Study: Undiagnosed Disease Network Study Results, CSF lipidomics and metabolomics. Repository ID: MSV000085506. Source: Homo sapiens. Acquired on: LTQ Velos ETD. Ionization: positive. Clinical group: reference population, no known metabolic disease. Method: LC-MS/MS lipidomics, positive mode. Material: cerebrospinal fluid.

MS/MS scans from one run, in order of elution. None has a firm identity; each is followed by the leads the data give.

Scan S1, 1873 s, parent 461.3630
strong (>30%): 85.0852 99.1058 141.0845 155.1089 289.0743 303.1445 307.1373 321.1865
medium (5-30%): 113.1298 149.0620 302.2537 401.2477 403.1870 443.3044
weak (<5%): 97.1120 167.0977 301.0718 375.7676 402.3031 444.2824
Ion formula probably C29H49O4+. This ion alone may not settle the call. Much of the strong signal is not assigned to this ion.

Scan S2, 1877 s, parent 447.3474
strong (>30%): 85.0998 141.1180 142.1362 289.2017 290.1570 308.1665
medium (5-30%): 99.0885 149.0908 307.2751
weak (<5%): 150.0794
Ion formula probably C28H47O4+. A better scan would help confirm this. Much of the strong signal is not assigned to this ion.

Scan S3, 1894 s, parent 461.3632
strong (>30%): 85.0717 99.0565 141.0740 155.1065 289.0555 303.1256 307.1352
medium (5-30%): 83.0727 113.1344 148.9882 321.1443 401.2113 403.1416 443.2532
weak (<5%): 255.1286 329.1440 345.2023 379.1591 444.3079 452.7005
Ion formula probably C29H49O4+. This ion alone may not settle the call. Much of the strong signal is not assigned to this ion.

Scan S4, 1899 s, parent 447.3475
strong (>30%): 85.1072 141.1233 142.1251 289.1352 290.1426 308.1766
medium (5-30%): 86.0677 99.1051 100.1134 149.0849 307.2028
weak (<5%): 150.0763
Ion formula probably C28H47O4+. A better scan would help confirm this. Much of the strong signal is not assigned to this ion.

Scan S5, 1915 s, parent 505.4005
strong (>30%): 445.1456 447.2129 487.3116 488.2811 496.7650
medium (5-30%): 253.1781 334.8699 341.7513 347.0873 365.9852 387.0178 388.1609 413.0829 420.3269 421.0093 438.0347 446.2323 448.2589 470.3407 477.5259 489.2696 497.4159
Ion formula probably C30H53N2O4+. A better scan would help confirm this. Much of the strong signal is not assigned to this ion.

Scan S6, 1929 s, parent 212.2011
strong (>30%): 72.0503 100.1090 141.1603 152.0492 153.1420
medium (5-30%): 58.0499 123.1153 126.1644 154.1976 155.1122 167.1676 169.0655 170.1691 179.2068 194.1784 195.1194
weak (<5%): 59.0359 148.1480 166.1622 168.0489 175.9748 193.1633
Ion formula probably C13H26NO+. Much of the strong signal is not assigned to this ion.

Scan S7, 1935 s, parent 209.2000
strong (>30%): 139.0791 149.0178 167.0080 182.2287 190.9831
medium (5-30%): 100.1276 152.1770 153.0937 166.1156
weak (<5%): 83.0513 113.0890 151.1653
Reads as siloxane background ion. A better scan would help confirm this. Estimated probability 0.93.

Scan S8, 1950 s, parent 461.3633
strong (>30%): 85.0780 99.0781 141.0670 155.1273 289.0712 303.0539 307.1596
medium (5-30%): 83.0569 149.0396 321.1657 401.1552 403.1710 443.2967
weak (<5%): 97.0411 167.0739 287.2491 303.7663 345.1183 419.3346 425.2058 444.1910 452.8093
Ion formula probably C29H49O4+. A better scan would help confirm this. Much of the strong signal is not assigned to this ion.

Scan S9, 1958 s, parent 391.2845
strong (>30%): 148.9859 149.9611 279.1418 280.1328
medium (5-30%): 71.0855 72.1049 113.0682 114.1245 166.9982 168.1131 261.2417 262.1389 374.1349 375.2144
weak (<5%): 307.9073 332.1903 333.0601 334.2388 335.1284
Peaks explained: 261.2417 C15H33O3+, 71.0855 C5H11+. Ion formula probably C24H39O4+. Much of the strong signal is not assigned to this ion.

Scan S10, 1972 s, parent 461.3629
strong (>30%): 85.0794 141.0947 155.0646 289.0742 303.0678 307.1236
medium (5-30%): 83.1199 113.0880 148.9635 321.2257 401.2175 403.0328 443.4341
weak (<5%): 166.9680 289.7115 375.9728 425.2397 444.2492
Ion formula probably C29H49O4+. A better scan would help confirm this. Much of the strong signal is not assigned to this ion.

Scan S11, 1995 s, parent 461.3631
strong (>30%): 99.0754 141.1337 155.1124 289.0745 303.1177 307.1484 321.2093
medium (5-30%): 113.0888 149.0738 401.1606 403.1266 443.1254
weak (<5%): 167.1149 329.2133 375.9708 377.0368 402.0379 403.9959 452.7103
Ion formula probably C29H49O4+. This ion alone may not settle the call. Much of the strong signal is not assigned to this ion.

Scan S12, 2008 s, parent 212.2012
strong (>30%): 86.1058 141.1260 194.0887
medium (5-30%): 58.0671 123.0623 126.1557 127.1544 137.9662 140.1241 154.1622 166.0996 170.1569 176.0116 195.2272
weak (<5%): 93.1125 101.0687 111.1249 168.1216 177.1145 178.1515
Ion formula probably C13H26NO+. A better scan would help confirm this. Much of the strong signal is not assigned to this ion.

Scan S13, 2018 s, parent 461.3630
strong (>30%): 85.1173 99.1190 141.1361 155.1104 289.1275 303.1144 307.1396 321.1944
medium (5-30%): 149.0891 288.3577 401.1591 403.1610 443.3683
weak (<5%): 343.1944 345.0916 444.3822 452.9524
Ion formula probably C29H49O4+. This ion alone may not settle the call. Much of the strong signal is not assigned to this ion.

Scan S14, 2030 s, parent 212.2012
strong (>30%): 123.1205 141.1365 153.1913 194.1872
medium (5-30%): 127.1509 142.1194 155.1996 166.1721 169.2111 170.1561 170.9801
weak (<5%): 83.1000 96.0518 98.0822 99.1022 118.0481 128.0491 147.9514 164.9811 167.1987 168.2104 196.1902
Ion formula probably C13H26NO+. Much of the strong signal is not assigned to this ion.
